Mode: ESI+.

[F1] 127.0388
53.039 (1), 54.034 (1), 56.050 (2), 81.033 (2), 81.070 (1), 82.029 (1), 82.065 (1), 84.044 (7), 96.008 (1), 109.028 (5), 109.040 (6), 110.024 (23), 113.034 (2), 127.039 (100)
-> Composition C6H7O3+; not identified further. RT 0.4 min.

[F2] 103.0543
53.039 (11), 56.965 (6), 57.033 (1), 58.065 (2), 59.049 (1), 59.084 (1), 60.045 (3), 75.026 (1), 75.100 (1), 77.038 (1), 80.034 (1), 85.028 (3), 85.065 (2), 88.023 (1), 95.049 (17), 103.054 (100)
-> Composition C8H7+; not identified further. Another ion of the same compound would help confirm this. RT 0.5 min.

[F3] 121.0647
53.039 (10, C4H5+), 68.888 (3), 79.054 (3, C6H7+), 91.054 (32, C7H7+), 92.058 (6), 93.070 (46, C7H9+), 94.073 (15), 95.049 (15, C6H7O+), 103.054 (50, C8H7+), 104.058 (63), 105.045 (2), 105.070 (14), 121.065 (100, C8H9O+ (precursor))
-> Composition C8H9O+; not identified further. (p = 0.98). RT 0.5 min.

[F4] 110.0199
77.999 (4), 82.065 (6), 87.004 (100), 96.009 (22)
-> Likely magnesium adduct ion: MgC2H4N3O+. (p = 0.92). RT 0.5 min.

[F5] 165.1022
61.010 (3), 94.065 (27, C6H8N+), 99.044 (5), 103.054 (4, C8H7+), 118.065 (30, C8H8N+), 120.081 (100, C8H10N+), 130.065 (18, C9H8N+), 136.076 (96, C8H10NO+), 148.076 (48, C9H10NO+), 165.103 (11, C9H13N2O+ (precursor))
-> [M+H]+ of C9H12N2O, probably Kynuramine, NCCC(=O)c1ccccc1N. (p = 0.78). RT 0.5 min.
Structure candidates for C9H12N2O [M+H]+, most likely first: Kynuramine, NCCC(=O)c1ccccc1N (78%); other (22%)

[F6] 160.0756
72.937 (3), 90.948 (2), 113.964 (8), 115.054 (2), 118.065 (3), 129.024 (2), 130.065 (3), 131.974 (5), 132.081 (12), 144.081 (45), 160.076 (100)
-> Composition C10H10NO+; not identified further. May be an in-source fragment. RT 0.6 min.

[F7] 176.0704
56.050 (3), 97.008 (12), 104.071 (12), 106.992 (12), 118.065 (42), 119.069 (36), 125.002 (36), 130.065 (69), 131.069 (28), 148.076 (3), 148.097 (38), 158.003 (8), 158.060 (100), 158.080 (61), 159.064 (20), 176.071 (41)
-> Likely formula C10H9NO2 ([M+H]+, ion C10H10NO2+). RT 0.7 min.

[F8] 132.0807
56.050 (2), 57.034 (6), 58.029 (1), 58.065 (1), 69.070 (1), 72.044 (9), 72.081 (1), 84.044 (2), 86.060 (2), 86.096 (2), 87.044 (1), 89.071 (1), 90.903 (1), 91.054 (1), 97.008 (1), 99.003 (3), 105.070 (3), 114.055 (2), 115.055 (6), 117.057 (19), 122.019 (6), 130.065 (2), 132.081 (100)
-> Composition C9H10N+; not identified further. RT 0.9 min.

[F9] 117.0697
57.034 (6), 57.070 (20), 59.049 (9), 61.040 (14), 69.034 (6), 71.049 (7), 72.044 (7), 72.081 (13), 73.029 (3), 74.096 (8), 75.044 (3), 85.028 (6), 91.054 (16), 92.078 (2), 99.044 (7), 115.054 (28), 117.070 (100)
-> Composition C9H9+; not identified further. RT 0.9 min.

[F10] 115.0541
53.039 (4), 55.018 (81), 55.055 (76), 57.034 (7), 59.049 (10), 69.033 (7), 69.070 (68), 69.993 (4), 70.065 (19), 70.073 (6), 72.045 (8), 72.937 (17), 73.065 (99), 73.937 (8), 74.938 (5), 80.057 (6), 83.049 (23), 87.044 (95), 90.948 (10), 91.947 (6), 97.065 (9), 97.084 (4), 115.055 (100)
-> Unassigned. RT 0.9 min.

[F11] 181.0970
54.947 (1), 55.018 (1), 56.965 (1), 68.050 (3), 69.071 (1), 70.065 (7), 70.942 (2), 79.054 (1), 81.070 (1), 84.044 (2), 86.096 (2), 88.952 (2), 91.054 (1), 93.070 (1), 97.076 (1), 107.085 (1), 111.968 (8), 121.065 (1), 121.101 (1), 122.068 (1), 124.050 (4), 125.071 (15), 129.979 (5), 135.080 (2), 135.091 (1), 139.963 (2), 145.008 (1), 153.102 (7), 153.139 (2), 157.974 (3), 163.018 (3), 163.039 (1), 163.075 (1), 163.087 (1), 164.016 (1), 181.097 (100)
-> Tentative composition C9H13N2O2+. May be an in-source fragment. RT 1.1 min.

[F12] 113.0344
57.034 (3, C3H5O+), 67.054 (6), 68.050 (1), 69.033 (1), 70.029 (33, C3H4NO+), 71.049 (4), 72.937 (14), 85.065 (8), 90.948 (8), 95.013 (1), 95.024 (3, C4H3N2O+), 95.049 (3), 96.008 (21, C4H2NO2+), 96.081 (2), 108.958 (2), 113.034 (100, C4H5N2O2+ (precursor))
-> Tentatively Uracil, O=c1cc[nH]c(=O)[nH]1 (C4H4N2O2, [M+H]+). (p = 0.60). RT 1.4 min.
Structure candidates for C4H4N2O2 [M+H]+, most likely first: Uracil, O=c1cc[nH]c(=O)[nH]1 (60%); other (40%)

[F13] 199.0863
69.070 (5), 72.081 (8), 74.096 (10), 97.008 (4), 100.076 (5), 106.992 (5), 125.002 (15), 126.128 (4), 154.065 (7, C11H8N+), 158.003 (6), 176.013 (4), 176.035 (4), 181.076 (100, C12H9N2+), 199.086 (72, C12H11N2O+ (precursor))
-> Tentative composition C12H11N2O+. Another ion of the same compound would help confirm this. (p = 0.59). RT 1.5 min.

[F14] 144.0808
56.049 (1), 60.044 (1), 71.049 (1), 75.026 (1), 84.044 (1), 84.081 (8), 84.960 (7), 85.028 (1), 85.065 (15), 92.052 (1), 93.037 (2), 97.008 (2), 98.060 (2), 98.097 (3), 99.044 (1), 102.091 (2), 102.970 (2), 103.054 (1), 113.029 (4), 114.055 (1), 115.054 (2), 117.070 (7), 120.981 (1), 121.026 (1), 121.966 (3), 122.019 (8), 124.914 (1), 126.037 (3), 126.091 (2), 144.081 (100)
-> Tentative composition C10H10N+. RT 1.9 min.

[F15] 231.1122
57.034 (16, C3H5O+), 83.049 (5, C5H7O+), 86.060 (44, C4H8NO+), 91.054 (6, C7H7+), 99.091 (4), 114.055 (82, C5H8NO2+), 118.065 (36, C8H8N+), 127.086 (8, C6H11N2O+), 130.065 (34, C9H8N+), 155.118 (14), 157.076 (32, C10H9N2+), 158.060 (26, C10H8NO+), 174.985 (6), 175.086 (62, C10H11N2O+), 183.113 (100), 185.107 (6, C12H13N2+), 186.055 (4), 203.118 (3), 208.955 (4), 213.000 (5), 213.101 (7, C13H13N2O+), 231.116 (14)
-> Composition C13H15N2O2+; not identified further. Class: Indoles and derivatives. (p = 1.00). RT 2.1 min.

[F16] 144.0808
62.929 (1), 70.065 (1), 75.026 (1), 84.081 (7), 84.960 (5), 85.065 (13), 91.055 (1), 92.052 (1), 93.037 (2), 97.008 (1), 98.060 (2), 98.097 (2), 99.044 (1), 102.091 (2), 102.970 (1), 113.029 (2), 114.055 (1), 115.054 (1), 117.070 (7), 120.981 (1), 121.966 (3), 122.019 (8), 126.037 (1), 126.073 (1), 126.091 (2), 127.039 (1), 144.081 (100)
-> Tentative composition C10H10N+. RT 2.5 min.

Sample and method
Source given for the study: community of bacterial strains
Instrument: Q Exactive Plus
Extract: ethyl acetate
Method: Q Exactive Plus, C18, positive mode
Setting: sponge inner cup
Medium: marine broth
Material: bacterial culture ethyl acetate extract
Title: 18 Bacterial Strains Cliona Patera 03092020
